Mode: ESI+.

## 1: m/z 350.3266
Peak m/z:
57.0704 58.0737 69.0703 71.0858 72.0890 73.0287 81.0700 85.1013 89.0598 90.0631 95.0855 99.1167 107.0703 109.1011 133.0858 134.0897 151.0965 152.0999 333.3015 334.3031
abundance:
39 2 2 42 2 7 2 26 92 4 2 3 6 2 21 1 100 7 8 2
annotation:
[C4H9+] - - [C5H11+] - [C3H5O2+] - [C6H13+] - - - - [C4H11O3+] - - - [C6H15O4+ (loss of C13H29N)] - [C19H41O4+ (loss of NH3)] -
Annotation: [M+NH4]+ of C19H40O4; a weak lead is 2-[2-(2-tridecoxyethoxy)ethoxy]ethanol, CCCCCCCCCCCCCOCCOCCOCCO or something close to it. Likely class: Organooxygen compounds. Elutes at 332 s.
Candidates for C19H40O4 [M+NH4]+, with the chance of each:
- 2-[2-(2-tridecoxyethoxy)ethoxy]ethanol, CCCCCCCCCCCCCOCCOCCOCCO 0.59
- 2-[2-[2-(11-methyldodecoxy)ethoxy]ethoxy]ethanol, CC(C)CCCCCCCCCCOCCOCCOCCO 0.07
- not listed 0.34

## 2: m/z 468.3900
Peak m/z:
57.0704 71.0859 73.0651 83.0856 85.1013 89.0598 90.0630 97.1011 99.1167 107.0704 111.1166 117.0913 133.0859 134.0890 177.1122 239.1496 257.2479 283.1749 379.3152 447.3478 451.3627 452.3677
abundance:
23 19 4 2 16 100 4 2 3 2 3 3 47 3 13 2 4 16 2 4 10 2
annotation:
[C4H9+] [C5H11+] [C4H9O+] - [C6H13+] - - - - - - - - - - - [C16H33O2+] [C12H27O7+ (loss of C12H27N)] - - [C24H51O7+ (loss of NH3)] -
Annotation: [M+NH4]+ of C24H50O7; a weak lead is Hexaethylene glycol monododecyl ether, CCCCCCCCCCCCOCCOCCOCCOCCOCCOCCO or something close to it. Likely class: Organooxygen compounds. Elutes at 328 s.
Candidates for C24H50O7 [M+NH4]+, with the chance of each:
- Hexaethylene glycol monododecyl ether, CCCCCCCCCCCCOCCOCCOCCOCCOCCOCCO 0.57
- not listed 0.43

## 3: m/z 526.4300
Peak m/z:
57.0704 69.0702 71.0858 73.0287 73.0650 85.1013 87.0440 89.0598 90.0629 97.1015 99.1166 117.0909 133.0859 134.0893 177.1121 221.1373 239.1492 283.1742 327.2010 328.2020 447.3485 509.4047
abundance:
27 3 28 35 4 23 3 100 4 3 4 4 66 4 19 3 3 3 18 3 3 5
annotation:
[C4H9+] - [C5H11+] [C3H5O2+] - [C6H13+] - - - - - - - - - - - - [C14H31O8+ (loss of C13H29N)] - - [C27H57O8+ (loss of NH3)]
Annotation: [M+NH4]+ of C27H56O8; a weak lead is CCCCCCCCCCCCCOCCOCCOCCOCCOCCOCCOCCO or something close to it. Likely class: Organooxygen compounds. Elutes at 330 s.
Candidates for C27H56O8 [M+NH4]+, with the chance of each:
- CCCCCCCCCCCCCOCCOCCOCCOCCOCCOCCOCCO 0.69
- CC(C)CCCCCCCCCCOCCOCCOCCOCCOCCOCCOCCO 0.04
- not listed 0.27

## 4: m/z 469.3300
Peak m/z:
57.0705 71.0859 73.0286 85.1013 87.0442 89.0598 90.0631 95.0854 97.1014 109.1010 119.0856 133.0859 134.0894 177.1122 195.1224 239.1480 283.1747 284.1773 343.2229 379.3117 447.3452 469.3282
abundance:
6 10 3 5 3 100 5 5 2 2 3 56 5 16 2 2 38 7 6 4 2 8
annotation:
[C4H9+] [C5H11+] - [C6H13+] - - - [C7H11+] - - - - - - - - - - [C20H32NaO3+ (loss of C8H14O)] - - [precursor]
Annotation: C28H46NaO4+; most likely C28H46O4 as [M+Na]+. No structure assigned. Elutes at 326 s.

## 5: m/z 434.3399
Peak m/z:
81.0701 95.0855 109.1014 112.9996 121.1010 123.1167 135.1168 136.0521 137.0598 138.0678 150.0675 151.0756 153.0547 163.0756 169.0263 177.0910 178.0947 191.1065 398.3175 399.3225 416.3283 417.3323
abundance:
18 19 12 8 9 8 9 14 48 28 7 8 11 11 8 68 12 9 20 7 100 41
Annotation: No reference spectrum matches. Ranked ion formulas (unconfirmed): C25H44N3O3+ (93% of fragment height). If right, neutral C25H43N3O3, [M+H]+. Assuming C25H44N3O3+: assigned ions: 416.3283 C25H42N3O2+, 398.3175 C25H40N3O+, 191.1065 C12H15O2+, 177.0910 C11H13O2+, 163.0756 C10H11O2+, 153.0547 C8H9O3+, 151.0756 C9H11O2+, 137.0598 C8H9O2+, 135.1168 C10H15+, 123.1167 C9H15+, 121.1010 C9H13+, 109.1014 C8H13+, 95.0855 C7H11+, 81.0701 C6H9+. Precursor loses H2O to 416.3283, 2 H2O to 398.3175. Elutes at 330 s.

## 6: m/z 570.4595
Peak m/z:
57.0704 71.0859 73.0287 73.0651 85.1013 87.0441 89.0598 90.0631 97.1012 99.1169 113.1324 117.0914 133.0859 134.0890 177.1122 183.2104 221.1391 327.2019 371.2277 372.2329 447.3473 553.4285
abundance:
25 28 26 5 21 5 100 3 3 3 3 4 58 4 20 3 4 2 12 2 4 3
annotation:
[C4H9+] [C5H11+] [C3H5O2+] [C4H9O+] [C6H13+] [C4H7O2+] [C4H9O2+] - - - - - [C6H13O3+] - [C8H17O4+] - [C10H21O5+] - [C16H35O9+ (loss of C13H29N)] - - -
Annotation: [M+NH4]+ of C29H60O9; a weak lead is CCCCCCCCCCCCCOCCOCCOCCOCCOCCOCCOCCOCCO or something close to it. Likely class: Organooxygen compounds. Elutes at 331 s.
Candidates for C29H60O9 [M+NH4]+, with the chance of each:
- CCCCCCCCCCCCCOCCOCCOCCOCCOCCOCCOCCOCCO 0.54
- CC(C)CCCCCCCCCCOCCOCCOCCOCCOCCOCCOCCOCCO 0.05
- CCCCCCCCCCCC(C)OCCOCCOCCOCCOCCOCCOCCOCCO 0.04
- not listed 0.37

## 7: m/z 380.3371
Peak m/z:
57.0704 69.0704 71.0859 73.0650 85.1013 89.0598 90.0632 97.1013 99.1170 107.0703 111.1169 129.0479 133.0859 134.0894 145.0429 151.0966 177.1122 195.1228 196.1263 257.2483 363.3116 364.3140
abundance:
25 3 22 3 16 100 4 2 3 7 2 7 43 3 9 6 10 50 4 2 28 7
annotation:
[C4H9+] - [C5H11+] - [C6H13+] - - - - [C4H11O3+] - - - - - [C6H15O4+] - [C8H19O5+ (loss of C12H27N)] - - [C20H43O5+ (loss of NH3)] -
Annotation: Likely 3,6,9,12-Tetraoxatetracosan-1-ol, CCCCCCCCCCCCOCCOCCOCCOCCO or a close isomer (C20H42O5, [M+NH4]+). Likely class: Organooxygen compounds. Elutes at 330 s.
Candidates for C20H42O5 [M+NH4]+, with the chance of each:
- 3,6,9,12-Tetraoxatetracosan-1-ol, CCCCCCCCCCCCOCCOCCOCCOCCO 0.75
- 2-[2-[2-[2-(9-methylundecoxy)ethoxy]ethoxy]ethoxy]ethanol, CCC(C)CCCCCCCCOCCOCCOCCOCCO 0.03
- 2-[2-[2-[2-(10-methylundecoxy)ethoxy]ethoxy]ethoxy]ethanol, CC(C)CCCCCCCCCOCCOCCOCCOCCO 0.03
- not listed 0.19

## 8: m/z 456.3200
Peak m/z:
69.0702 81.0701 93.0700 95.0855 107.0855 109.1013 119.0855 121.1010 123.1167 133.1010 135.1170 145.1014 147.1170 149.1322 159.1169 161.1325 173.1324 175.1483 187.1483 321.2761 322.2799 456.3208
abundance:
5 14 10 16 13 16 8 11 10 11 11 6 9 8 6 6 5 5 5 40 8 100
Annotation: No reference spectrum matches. No confident formula. By mass alone: 173.1324 C13H17+, 161.1325 C12H17+, 159.1169 C12H15+, 147.1170 C11H15+, 145.1014 C11H13+, 135.1170 C10H15+, 133.1010 C10H13+, 123.1167 C9H15+, 121.1010 C9H13+, 119.0855 C9H11+, 109.1013 C8H13+, 107.0855 C8H11+, 95.0855 C7H11+, 93.0700 C7H9+, 81.0701 C6H9+, 69.0702 C5H9+. Elutes at 330 s.

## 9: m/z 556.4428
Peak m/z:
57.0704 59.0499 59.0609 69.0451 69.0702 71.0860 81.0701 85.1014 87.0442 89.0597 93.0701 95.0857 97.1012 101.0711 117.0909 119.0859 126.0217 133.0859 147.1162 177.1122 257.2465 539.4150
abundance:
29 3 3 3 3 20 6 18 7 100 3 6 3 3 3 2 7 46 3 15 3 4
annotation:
[C4H9+] - - - - [C5H11+] [C6H9+] [C6H13+] [C4H7O2+] [C4H9O2+] - [C7H11+] - - - - - [C6H13O3+] - [C8H17O4+] - -
Annotation: Likely Octaethylene glycol monododecyl ether, CCCCCCCCCCCCOCCOCCOCCOCCOCCOCCOCCOCCO or a close isomer (C28H58O9, [M+NH4]+). Likely class: Organooxygen compounds. Elutes at 329 s.
Candidates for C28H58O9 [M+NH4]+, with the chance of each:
- Octaethylene glycol monododecyl ether, CCCCCCCCCCCCOCCOCCOCCOCCOCCOCCOCCOCCO 0.73
- not listed 0.27

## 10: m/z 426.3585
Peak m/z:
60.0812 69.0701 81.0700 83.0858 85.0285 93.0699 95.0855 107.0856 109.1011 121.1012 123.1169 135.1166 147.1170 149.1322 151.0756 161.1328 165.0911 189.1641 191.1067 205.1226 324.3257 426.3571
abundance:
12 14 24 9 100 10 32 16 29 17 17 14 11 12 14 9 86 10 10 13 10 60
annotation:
[C3H10N+] [C5H9+] [C6H9+] [C6H11+] [C4H5O2+] [C7H9+] [C7H11+] [C8H11+] [C8H13+] [C9H13+] [C9H15+] [C10H15+] [C11H15+] [C11H17+] [C9H11O2+] [C12H17+] [C10H13O2+] [C14H21+] [C12H15O2+] [C13H17O2+] [C21H42NO+ (loss of C4H6O3)] [precursor]
Annotation: Composition C25H48NO4+; not identified further. Likely class: Fatty Acyls. This scan alone may not settle the call. Elutes at 324 s.

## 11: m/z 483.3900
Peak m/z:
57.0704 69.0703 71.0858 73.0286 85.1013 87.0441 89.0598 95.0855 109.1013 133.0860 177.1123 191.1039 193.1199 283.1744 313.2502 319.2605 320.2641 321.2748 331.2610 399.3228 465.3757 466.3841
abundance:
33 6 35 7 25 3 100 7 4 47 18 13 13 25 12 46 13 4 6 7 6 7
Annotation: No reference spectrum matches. No confident formula. By mass alone: 95.0855 C7H11+, 89.0598 C4H9O2+, 85.1013 C6H13+, 73.0286 C3H5O2+, 71.0858 C5H11+, 69.0703 C5H9+, 57.0704 C4H9+. Possible markers: 89.0598 (polyethylene glycol unit). Elutes at 329 s.

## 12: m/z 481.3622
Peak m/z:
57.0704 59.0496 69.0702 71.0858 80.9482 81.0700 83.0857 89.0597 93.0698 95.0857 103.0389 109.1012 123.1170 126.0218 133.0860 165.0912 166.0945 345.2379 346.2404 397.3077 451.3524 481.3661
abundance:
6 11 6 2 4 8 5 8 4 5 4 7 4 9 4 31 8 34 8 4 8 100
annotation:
[C4H9+] [C3H7O+] [C5H9+] [C5H11+] - [C6H9+] [C6H11+] - [C7H9+] [C7H11+] [C4H7O3+] [C8H13+] [C9H15+] - - [C10H13O2+] - [C20H34NaO3+ (loss of C10H16)] - - [C29H48NaO2+ (loss of CH2O)] [precursor]
Annotation: Best ion formula, uncertain: C30H50NaO3+. This scan alone may not settle the call. Elutes at 325 s.

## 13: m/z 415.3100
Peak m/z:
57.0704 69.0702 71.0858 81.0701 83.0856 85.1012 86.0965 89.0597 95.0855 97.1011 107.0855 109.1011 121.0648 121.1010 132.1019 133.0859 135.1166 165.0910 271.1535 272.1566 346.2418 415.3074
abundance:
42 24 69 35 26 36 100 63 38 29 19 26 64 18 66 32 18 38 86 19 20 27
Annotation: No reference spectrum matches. No confident formula. By mass alone: 121.1010 C9H13+, 109.1011 C8H13+, 107.0855 C8H11+, 97.1011 C7H13+, 95.0855 C7H11+, 89.0597 C4H9O2+, 86.0965 C5H12N+, 85.1012 C6H13+, 83.0856 C6H11+, 81.0701 C6H9+, 71.0858 C5H11+, 69.0702 C5H9+, 57.0704 C4H9+. Possible markers: 89.0597 (polyethylene glycol unit), 86.0965 (leucine or isoleucine immonium). Elutes at 323 s.

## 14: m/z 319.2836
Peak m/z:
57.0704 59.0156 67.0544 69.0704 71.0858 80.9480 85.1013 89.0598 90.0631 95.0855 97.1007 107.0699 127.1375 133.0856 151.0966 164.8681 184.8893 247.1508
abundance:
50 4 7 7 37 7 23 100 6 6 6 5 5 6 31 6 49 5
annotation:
[C4H9+] - [C5H7+] [C5H9+] [C5H11+] - [C6H13+] - - [C7H11+] [C7H13+] [C4H11O3+] - - [C6H15O4+ (loss of C12H24)] - - -
Annotation: Likely Triethylene Glycol Monododecyl Ether, CCCCCCCCCCCCOCCOCCOCCO or a close isomer (C18H38O4, [M+H]+). Likely class: Organooxygen compounds. Elutes at 331 s.
Candidates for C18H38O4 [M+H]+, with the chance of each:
- Triethylene Glycol Monododecyl Ether, CCCCCCCCCCCCOCCOCCOCCO 0.74
- not listed 0.26

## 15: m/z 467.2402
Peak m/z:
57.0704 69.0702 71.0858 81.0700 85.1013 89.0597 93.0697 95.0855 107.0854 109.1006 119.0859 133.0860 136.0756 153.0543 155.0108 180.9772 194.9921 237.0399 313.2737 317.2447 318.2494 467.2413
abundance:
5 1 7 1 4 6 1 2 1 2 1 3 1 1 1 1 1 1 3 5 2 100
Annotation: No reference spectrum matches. No confident formula. By mass alone: 119.0859 C9H11+, 107.0854 C8H11+, 95.0855 C7H11+, 93.0697 C7H9+, 89.0597 C4H9O2+, 85.1013 C6H13+, 81.0700 C6H9+, 71.0858 C5H11+, 69.0702 C5H9+, 57.0704 C4H9+. Possible markers: 89.0597 (polyethylene glycol unit). Elutes at 324 s.

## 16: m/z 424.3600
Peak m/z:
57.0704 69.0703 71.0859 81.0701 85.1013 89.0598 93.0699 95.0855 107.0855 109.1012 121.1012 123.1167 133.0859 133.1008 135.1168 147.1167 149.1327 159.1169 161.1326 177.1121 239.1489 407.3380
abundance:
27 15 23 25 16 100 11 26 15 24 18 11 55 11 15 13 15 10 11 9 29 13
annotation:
[C4H9+] [C5H9+] [C5H11+] [C6H9+] [C6H13+] - [C7H9+] [C7H11+] [C8H11+] [C8H13+] [C9H13+] [C9H15+] - [C10H13+] [C10H15+] [C11H15+] [C11H17+] [C12H15+] [C12H17+] - [C10H23O6+ (loss of C12H27N)] [C22H47O6+ (loss of NH3)]
Annotation: Likely Laureth-5, CCCCCCCCCCCCOCCOCCOCCOCCOCCO or a close isomer (C22H46O6, [M+NH4]+). Likely class: Organooxygen compounds. This scan alone may not settle the call. Elutes at 329 s.
Candidates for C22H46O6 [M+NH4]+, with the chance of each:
- Laureth-5, CCCCCCCCCCCCOCCOCCOCCOCCOCCO 0.40
- CCCCCCCCCCC(C)OCCOCCOCCOCCOCCO 0.13
- CCCCCCCCCC(CC)OCCOCCOCCOCCOCCO 0.07
- CCCCCCCC(CCCC)OCCOCCOCCOCCOCCO 0.03
- not listed 0.37

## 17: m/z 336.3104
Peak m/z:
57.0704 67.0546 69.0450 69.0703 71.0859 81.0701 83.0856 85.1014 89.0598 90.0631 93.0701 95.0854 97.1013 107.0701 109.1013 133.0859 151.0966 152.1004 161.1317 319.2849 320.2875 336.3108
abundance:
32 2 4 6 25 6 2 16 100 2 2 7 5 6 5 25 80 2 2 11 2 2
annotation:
[C4H9+] - - [C5H9+] [C5H11+] [C6H9+] - [C6H13+] - - - [C7H11+] [C7H13+] [C4H11O3+] [C8H13+] - [C6H15O4+ (loss of C12H27N)] - - [C18H39O4+ (loss of NH3)] - [precursor]
Annotation: Likely Triethylene Glycol Monododecyl Ether, CCCCCCCCCCCCOCCOCCOCCO or a close isomer (C18H38O4, [M+NH4]+). Likely class: Organooxygen compounds. Elutes at 331 s.
Candidates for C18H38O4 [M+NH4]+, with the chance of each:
- Triethylene Glycol Monododecyl Ether, CCCCCCCCCCCCOCCOCCOCCO 0.79
- 2-[2-[2-(10-methylundecoxy)ethoxy]ethoxy]ethanol, CC(C)CCCCCCCCCOCCOCCOCCO 0.03
- not listed 0.18

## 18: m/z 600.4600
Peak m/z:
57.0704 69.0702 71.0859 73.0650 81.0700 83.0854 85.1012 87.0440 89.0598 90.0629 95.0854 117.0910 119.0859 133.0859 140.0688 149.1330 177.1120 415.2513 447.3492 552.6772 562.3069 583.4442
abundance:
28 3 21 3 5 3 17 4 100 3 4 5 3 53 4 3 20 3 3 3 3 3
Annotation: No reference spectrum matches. No confident formula. By mass alone: 89.0598 C4H9O2+, 85.1012 C6H13+, 71.0859 C5H11+, 57.0704 C4H9+. Possible markers: 89.0598 (polyethylene glycol unit). Elutes at 328 s.

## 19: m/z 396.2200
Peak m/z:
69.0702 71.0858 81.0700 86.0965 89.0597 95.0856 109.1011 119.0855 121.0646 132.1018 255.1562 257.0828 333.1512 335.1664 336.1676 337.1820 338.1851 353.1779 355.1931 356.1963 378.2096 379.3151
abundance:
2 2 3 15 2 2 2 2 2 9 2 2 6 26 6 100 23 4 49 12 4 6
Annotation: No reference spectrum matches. Ranked ion formulas (unconfirmed): C24H30NO4+ (90% of fragment height). By mass alone: 86.0965 C5H12N+. Elutes at 325 s.

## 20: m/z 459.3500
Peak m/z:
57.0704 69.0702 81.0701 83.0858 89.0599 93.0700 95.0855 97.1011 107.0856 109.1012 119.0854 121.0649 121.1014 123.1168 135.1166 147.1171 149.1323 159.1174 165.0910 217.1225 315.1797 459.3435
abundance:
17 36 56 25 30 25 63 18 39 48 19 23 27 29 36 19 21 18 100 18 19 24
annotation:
[C4H9+] [C5H9+] [C6H9+] [C6H11+] - [C7H9+] [C7H11+] [C7H13+] [C8H11+] [C8H13+] [C9H11+] [C8H9O+] [C9H13+] [C9H15+] [C10H15+] [C11H15+] [C11H17+] [C12H15+] [C10H13O2+] [C14H17O2+] - [precursor]
Annotation: C29H47O4+; most likely C29H46O4 as [M+H]+. No structure assigned. This scan alone may not settle the call. Elutes at 326 s.

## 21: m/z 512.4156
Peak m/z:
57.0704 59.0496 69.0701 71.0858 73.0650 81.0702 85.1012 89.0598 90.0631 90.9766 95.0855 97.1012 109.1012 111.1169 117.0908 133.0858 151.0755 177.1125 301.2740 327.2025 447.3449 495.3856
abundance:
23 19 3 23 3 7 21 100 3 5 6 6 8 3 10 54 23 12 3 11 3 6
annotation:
[C4H9+] [C3H7O+] - [C5H11+] - [C6H9+] [C6H13+] [C4H9O2+] - - [C7H11+] [C7H13+] [C8H13+] - [C6H13O2+] [C6H13O3+] [C9H11O2+] [C8H17O4+] - [C14H31O8+ (loss of C12H27N)] - [C26H55O8+ (loss of NH3)]
Annotation: [M+NH4]+ of C26H54O8; a weak lead is Dodecylheptaglycol, CCCCCCCCCCCCOCCOCCOCCOCCOCCOCCOCCO or something close to it. Likely class: Organooxygen compounds. Elutes at 329 s.
Candidates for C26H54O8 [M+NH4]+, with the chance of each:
- Dodecylheptaglycol, CCCCCCCCCCCCOCCOCCOCCOCCOCCOCCOCCO 0.51
- not listed 0.49

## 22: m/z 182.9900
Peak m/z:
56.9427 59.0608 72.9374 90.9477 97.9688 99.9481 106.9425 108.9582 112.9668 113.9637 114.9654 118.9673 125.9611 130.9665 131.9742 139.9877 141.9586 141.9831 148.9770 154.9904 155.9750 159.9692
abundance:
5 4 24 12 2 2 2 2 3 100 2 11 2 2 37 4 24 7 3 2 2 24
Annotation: Likely inorganic or metal-containing ion. Elutes at 330 s.

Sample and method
Species: Mus musculus
Mass spectrometer: Q Exactive
Preparation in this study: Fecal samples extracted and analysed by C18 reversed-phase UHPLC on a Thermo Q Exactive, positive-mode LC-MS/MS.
Treatment: sleep disruption
Time: before sleep disruption
Latitude and longitude as deposited: 42.06 N, 87.67 W
Medium: high-fat diet
Method: C18 RP UHPLC, Q Exactive, positive mode
Material: feces
Strain: C57BL/6N
Study: ONR MouseStudy
Tags: Sleep Disruption
